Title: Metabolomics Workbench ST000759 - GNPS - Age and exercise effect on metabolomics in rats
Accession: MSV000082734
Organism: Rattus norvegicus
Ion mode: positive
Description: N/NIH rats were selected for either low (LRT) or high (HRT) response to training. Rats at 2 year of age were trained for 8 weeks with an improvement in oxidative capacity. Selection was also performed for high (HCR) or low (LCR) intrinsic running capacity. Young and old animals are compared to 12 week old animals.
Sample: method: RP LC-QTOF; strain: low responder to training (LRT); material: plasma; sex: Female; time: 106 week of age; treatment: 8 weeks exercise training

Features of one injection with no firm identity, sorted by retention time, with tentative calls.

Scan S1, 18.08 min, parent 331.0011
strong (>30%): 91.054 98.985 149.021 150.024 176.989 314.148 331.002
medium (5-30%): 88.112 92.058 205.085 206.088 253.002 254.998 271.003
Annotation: By mass alone: 91.054 C7H7+, 88.112 C5H14N+.

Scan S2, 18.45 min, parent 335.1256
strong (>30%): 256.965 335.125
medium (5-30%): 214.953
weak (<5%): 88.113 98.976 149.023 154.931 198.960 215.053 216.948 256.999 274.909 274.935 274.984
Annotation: The ion is C19H20NaO4+. This ion alone may not settle the call.

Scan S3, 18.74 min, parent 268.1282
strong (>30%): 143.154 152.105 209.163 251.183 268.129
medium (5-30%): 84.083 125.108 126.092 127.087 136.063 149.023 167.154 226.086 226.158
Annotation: By mass alone: 127.087 C6H11N2O+.

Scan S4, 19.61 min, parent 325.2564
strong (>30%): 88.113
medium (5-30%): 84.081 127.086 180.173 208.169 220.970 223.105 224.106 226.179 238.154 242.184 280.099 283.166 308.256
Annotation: By mass alone: 88.113 C5H14N+, 84.081 C5H10N+.

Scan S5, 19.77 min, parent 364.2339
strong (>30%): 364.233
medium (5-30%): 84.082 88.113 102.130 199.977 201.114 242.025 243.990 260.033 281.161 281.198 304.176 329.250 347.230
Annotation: Not annotated.
